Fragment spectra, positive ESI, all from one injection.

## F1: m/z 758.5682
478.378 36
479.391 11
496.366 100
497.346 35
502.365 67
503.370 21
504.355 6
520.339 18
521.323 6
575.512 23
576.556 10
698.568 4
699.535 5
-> Best ion formula, uncertain: C42H81NO8P+. Retention time: 13.7 min.

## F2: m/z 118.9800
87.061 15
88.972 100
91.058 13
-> Likely inorganic or metal-containing ion. This scan alone may not settle the call. Retention time: 13.7 min.

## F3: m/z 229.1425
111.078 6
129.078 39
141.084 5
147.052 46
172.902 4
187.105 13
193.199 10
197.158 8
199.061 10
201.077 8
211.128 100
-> Best ion formula, uncertain: C12H21O4+. This scan alone may not settle the call. Some main peaks are unassigned, so the spectrum may be mixed. Retention time: 13.7 min.

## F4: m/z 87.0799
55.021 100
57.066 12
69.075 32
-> Best ion formula, uncertain: C5H11O+. This scan alone may not settle the call. Some main peaks are unassigned, so the spectrum may be mixed. Retention time: 13.7 min.

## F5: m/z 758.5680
478.328 36 C24H49NO6P+
479.334 14
496.304 100 C23H47NO8P+
497.307 31
498.353 4 C24H53NO7P+
502.324 67 C26H49NO6P+
503.291 25
504.305 7 C25H47NO7P+
520.329 17
521.262 8
575.486 21
576.503 10
698.590 5
699.591 4
-> Best ion formula, uncertain: C42H81NO8P+. This scan alone may not settle the call. Retention time: 13.7 min.

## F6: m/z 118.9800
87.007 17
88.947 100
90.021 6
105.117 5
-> Likely inorganic or metal-containing ion. This scan alone may not settle the call. Retention time: 13.7 min.

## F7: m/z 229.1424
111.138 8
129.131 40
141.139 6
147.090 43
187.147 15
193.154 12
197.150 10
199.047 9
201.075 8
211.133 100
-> Best ion formula, uncertain: C12H21O4+. This scan alone may not settle the call. Some main peaks are unassigned, so the spectrum may be mixed. Retention time: 13.7 min.

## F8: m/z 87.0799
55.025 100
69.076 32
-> Ion formula C5H11O+; adduct and structure open. This scan alone may not settle the call. Some main peaks are unassigned, so the spectrum may be mixed. Retention time: 13.7 min.

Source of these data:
Organism or sample type: Homo sapiens
Acquired on: LTQ Orbitrap Velos (Thermo Scientific)
Material: maternal plasma
Data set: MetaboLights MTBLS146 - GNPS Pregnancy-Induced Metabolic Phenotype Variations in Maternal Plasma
Tags: Homo sapiens
MassIVE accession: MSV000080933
